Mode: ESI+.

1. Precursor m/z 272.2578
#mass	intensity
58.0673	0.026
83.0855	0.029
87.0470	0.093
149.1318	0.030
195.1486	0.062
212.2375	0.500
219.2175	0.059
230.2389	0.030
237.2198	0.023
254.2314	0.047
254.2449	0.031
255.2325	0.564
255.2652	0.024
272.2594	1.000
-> Likely formula C16H33NO2 ([M+H]+, ion C16H34NO2+). A better scan would help confirm this. Estimated probability 0.86. tR 1.2 min.
Annotated peaks: m/z 272.2594 C16H34NO2+ (precursor); m/z 255.2325 C16H31O2+ (loss of NH3); m/z 237.2198 C16H29O+ (loss of H2O + NH3); m/z 212.2375 C14H30N+ (loss of C2H4O2); m/z 149.1318 C11H17+ (loss of C5H17NO2); m/z 83.0855 C6H11+ (loss of C10H23NO2)

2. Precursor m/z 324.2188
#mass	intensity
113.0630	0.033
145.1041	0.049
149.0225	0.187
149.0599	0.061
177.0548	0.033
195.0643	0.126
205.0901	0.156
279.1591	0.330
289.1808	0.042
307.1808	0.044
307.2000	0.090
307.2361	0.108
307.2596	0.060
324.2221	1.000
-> Mass differences fit H2O + NH3 to 289.1808, C2H7N to 279.1591. tR 1.1 min.

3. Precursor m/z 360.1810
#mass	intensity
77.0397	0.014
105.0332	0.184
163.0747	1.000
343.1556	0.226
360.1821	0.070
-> Tentatively Di(propylene glycol) dibenzoate, CC(COCC(C)OC(=O)c1ccccc1)OC(=O)c1ccccc1 or a related isomer (C20H22O5, [M+NH4]+). Estimated probability 0.58. tR 0.9 min.
Candidates for C20H22O5 [M+NH4]+, with the chance of each: Di(propylene glycol) dibenzoate, CC(COCC(C)OC(=O)c1ccccc1)OC(=O)c1ccccc1: 40%; 3-(3-benzoyloxypropoxy)propyl benzoate, O=C(OCCCOCCCOC(=O)c1ccccc1)c1ccccc1: 8%; 2-(2-benzoyloxypropoxy)propyl benzoate, CC(COC(=O)c1ccccc1)OCC(C)OC(=O)c1ccccc1: 4%; 2-(1-benzoyloxypropan-2-yloxy)propyl benzoate, CC(COC(=O)c1ccccc1)OC(C)COC(=O)c1ccccc1: 3%; something else: 45%
Annotated peaks: m/z 360.1821 C20H26NO5+ (precursor); m/z 163.0747 C10H11O2+ (loss of C10H15NO3); m/z 105.0332 C7H5O+

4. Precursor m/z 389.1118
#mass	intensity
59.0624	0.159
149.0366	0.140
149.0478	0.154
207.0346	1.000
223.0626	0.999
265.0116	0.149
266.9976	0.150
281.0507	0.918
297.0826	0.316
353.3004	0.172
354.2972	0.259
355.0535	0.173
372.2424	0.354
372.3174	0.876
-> Reads as siloxane background ion. Estimated probability 0.95. tR 1.3 min.

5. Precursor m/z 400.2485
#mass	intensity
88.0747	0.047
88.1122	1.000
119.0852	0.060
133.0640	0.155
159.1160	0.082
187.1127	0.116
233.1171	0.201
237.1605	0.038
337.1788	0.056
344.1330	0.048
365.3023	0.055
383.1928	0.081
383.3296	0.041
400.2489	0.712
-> Ranked ion formulas (unconfirmed): C24H34NO4+ (65% of fragment height). Top candidate: [M+H]+ of C24H33NO4. Under C24H34NO4+: fragment formulas: 337.1788 C22H25O3+, 233.1171 C14H17O3+, 159.1160 C12H15+, 133.0640 C9H9O+, 119.0852 C9H11+, 88.1122 C5H14N+, 88.0747 C4H10NO+. tR 1.0 min.

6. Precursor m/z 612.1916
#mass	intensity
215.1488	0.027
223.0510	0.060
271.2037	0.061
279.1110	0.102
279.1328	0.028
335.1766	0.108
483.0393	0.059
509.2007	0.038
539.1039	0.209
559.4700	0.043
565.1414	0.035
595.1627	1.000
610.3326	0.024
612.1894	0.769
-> Mass differences fit NH3 to 595.1627. Ranked ion formulas (unconfirmed): C27H33F2N3O9P+ (92% of fragment height). tR 1.2 min.

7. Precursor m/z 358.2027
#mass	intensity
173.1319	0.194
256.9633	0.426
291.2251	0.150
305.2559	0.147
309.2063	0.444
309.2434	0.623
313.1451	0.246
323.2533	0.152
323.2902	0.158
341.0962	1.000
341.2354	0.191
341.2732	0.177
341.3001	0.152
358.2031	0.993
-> Ion formula probably C21H28NO4+. This spectrum alone may not be enough to confirm it. Much of the strong signal is not assigned to this ion. tR 1.1 min.

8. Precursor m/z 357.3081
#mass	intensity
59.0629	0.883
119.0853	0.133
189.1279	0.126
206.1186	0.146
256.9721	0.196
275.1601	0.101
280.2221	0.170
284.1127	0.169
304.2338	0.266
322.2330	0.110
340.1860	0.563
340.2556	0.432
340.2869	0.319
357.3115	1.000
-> Small ions: 119.0853 C9H11+. tR 1.2 min.

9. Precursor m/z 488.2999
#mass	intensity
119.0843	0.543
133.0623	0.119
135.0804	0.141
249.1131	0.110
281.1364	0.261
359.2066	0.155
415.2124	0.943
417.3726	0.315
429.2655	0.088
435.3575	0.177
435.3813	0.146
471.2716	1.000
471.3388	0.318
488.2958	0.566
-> Mass differences fit NH3 to 471.2716. Small ions: 135.0804 C9H11O+. tR 1.2 min.

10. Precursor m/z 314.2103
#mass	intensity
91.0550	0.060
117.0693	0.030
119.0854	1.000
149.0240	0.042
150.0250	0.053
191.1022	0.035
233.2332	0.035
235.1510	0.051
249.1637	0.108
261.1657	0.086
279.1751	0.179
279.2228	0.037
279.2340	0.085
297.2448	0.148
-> Small ions: 119.0854 C9H11+. Ranked ion formulas (unconfirmed): C20H28NO2+ (37% of fragment height). tR 1.3 min.

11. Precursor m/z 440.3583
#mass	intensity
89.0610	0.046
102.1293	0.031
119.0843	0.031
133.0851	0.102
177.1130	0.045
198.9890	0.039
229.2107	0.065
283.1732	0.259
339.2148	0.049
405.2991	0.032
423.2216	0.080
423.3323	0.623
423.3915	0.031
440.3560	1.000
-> Tentatively CCCCCCCCCCOCCOCCOCCOCCOCCOCCO or a related isomer (C22H46O7, [M+NH4]+). Likely class: Organooxygen compounds. A better scan would help confirm this. Estimated probability 0.57. tR 1.1 min.
Candidates for C22H46O7 [M+NH4]+, with the chance of each: CCCCCCCCCCOCCOCCOCCOCCOCCOCCO: 57%; CC(C)CCCCCCCOCCOCCOCCOCCOCCOCCO: 5%; CCCCCC(CCC)COCCOCCOCCOCCOCCOCCO: 3%; something else: 35%
Annotated peaks: m/z 440.3560 C22H50NO7+ (precursor); m/z 423.3323 C22H47O7+ (loss of NH3); m/z 283.1732 C12H27O7+ (loss of C10H23N); m/z 133.0851 C6H13O3+

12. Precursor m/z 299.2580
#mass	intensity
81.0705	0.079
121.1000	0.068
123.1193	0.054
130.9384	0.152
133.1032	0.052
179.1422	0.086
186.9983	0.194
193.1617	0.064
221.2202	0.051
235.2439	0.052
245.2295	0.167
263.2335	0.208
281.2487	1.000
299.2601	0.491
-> The ion is C18H35O3+. A better scan would help confirm this. tR 1.1 min.

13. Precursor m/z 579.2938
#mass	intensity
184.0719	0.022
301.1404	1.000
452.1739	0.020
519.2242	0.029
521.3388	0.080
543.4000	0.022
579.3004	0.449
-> The ion is C32H44NaO8+. A better scan would help confirm this. Estimated probability 0.96. tR 1.1 min.
Annotated peaks: m/z 301.1404 C16H22NaO4+

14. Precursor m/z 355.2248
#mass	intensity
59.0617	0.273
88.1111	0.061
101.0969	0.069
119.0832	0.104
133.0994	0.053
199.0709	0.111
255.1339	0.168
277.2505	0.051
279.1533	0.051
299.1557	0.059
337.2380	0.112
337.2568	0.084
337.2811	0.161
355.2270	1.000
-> Small ions: 88.1111 C5H14N+. tR 1.2 min.

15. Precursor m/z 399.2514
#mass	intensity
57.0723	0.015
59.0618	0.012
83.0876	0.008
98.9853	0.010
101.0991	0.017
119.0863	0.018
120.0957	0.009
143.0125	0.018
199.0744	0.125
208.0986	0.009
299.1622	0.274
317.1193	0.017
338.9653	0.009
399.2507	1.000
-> Likely Tri(butoxyethyl)phosphate, CCCCOCCOP(=O)(OCCOCCCC)OCCOCCCC (C18H39O7P, [M+H]+). A better scan would help confirm this. Estimated probability 0.77. tR 1.2 min.
Candidates for C18H39O7P [M+H]+, with the chance of each: Tri(butoxyethyl)phosphate, CCCCOCCOP(=O)(OCCOCCCC)OCCOCCCC: 77%; something else: 23%
Annotated peaks: m/z 399.2507 C18H40O7P+ (precursor); m/z 299.1622 C12H28O6P+ (loss of C6H12O); m/z 119.0863 C9H11+

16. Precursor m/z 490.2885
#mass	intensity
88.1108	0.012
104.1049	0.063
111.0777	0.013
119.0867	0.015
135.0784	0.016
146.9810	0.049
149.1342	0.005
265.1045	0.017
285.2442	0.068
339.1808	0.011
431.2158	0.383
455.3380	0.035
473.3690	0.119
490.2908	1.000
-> A weak lead: LPC 14:0, C22H46NO7P, [M+Na]+. Estimated probability 0.51. tR 1.0 min.
Annotated peaks: m/z 490.2908 C22H46NNaO7P+ (precursor); m/z 431.2158 C19H37NaO7P+ (loss of C3H9N); m/z 285.2442 C20H31N+•; m/z 146.9810 C2H5NaO4P+; m/z 135.0784 C7H12NaO+

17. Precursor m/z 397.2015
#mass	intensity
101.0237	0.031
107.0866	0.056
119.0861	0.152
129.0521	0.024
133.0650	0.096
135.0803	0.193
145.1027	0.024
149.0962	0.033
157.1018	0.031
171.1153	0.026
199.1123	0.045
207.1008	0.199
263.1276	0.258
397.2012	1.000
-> Ion formula probably C24H29O5+. Estimated probability 0.58. tR 1.2 min.
Candidates for C24H30O6 [M+H-H2O]+, with the chance of each: Dimethyldibenzylidene sorbitol, Cc1ccc(C2OC3COC(c4ccc(C)c(C)c4)OC3C(C(O)CO)O2)cc1C: 10%; Cc1cc(C)cc(C2OC3COC(c4cc(C)cc(C)c4)OC3C(C(O)CO)O2)c1: 3%; something else: 87%
Annotated peaks: m/z 397.2012 C24H29O5+ (precursor); m/z 263.1276 C15H19O4+ (loss of C9H10O); m/z 207.1008 C12H15O3+ (loss of C12H14O2); m/z 199.1123 C14H15O+ (loss of C10H14O4); m/z 157.1018 C12H13+; m/z 149.0962 C10H13O+; m/z 135.0803 C9H11O+; m/z 133.0650 C9H9O+; m/z 119.0861 C9H11+; m/z 101.0237 C4H5O3+

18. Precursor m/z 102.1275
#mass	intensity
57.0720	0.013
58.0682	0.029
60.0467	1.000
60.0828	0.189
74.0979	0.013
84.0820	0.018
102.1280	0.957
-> Ion formula probably C6H16N+. tR 1.1 min.

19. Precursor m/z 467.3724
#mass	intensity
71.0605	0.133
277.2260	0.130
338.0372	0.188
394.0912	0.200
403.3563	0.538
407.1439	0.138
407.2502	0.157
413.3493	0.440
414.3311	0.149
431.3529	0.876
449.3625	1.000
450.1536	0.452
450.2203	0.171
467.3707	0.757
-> Mass differences fit CH2O2 + H2O to 403.3563. Ranked ion formulas (unconfirmed): C28H51O5+ (35% of fragment height). Under C28H51O5+: assigned ions: 449.3625 C28H49O4+, 431.3529 C28H47O3+, 403.3563 C27H47O2+. tR 1.0 min.

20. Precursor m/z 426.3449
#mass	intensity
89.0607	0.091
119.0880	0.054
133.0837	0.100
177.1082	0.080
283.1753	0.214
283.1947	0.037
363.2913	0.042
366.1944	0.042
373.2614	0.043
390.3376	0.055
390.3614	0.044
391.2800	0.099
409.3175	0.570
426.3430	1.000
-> Likely formula C21H44O7 ([M+NH4]+, ion C21H48NO7+). Estimated probability 0.78. tR 0.9 min.
Candidates for C21H44O7 [M+NH4]+, with the chance of each: CCCCCCCCCOCCOCCOCCOCCOCCOCCO: 52%; something else: 48%
Annotated peaks: m/z 426.3430 C21H48NO7+ (precursor); m/z 409.3175 C21H45O7+ (loss of NH3); m/z 283.1753 C12H27O7+ (loss of C9H21N)

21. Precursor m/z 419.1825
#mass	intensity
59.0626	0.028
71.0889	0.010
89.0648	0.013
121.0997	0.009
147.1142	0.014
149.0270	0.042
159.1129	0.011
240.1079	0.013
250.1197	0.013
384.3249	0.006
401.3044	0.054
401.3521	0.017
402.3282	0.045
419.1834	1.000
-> Ion formula probably C24H28NaO5+. This ion alone may not settle the call. tR 1.2 min.

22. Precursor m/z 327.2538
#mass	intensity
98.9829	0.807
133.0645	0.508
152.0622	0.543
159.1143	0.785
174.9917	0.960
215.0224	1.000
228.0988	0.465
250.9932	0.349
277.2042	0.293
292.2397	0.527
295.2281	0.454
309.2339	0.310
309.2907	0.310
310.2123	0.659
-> Ion formula probably C19H35O4+. A better scan would help confirm this. tR 1.2 min.

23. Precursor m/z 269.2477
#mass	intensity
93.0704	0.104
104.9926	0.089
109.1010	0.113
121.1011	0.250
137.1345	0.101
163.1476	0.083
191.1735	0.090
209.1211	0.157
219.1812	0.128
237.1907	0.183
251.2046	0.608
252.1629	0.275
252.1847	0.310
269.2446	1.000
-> Small ions: 109.1010 C8H13+. tR 1.1 min.

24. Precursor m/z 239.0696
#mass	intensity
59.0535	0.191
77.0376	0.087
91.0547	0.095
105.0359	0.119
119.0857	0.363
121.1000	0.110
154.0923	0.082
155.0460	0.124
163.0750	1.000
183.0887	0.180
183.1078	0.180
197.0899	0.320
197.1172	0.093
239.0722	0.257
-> Small ions: 119.0857 C9H11+, 91.0547 C7H7+. tR 1.0 min.

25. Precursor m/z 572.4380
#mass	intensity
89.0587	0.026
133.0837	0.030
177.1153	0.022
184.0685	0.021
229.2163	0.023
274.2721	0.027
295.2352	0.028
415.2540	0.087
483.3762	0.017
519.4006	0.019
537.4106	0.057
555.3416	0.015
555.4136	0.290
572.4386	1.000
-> The ion is C28H62NO10+. A better scan would help confirm this. tR 1.1 min.

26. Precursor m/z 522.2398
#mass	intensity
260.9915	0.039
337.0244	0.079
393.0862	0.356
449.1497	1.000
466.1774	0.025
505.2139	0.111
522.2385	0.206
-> Ranked ion formulas (unconfirmed): C32H32N3O4+ (92% of fragment height). Under C32H32N3O4+: main product ions: 505.2139 C32H29N2O4+, 449.1497 C28H21N2O4+, 393.0862 C24H13N2O4+. tR 1.0 min.

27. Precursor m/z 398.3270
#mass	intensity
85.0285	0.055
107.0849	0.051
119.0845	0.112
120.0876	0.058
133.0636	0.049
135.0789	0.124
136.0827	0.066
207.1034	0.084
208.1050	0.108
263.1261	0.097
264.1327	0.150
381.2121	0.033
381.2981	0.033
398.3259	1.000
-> Ion formula probably C23H44NO4+. tR 1.1 min.

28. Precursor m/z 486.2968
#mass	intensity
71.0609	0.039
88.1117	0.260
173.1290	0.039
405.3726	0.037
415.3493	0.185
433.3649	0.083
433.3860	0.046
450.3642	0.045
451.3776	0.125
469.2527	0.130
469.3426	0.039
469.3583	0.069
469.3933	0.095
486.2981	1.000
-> Ion formula probably C27H40N3O5+. tR 1.0 min.

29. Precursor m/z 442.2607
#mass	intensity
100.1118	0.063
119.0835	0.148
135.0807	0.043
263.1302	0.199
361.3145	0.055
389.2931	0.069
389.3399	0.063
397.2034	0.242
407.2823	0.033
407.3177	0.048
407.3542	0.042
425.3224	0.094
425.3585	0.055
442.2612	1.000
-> Ion formula probably C27H32N5O+. tR 1.0 min.

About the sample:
Run type: pooled QC
Method: positive mode QTOF
Dataset: Metabolomics Workbench ST000680 - GNPS - Functional genomics study on Non Alcoholic fatty liver disease (NAFLD) - part III
Accession: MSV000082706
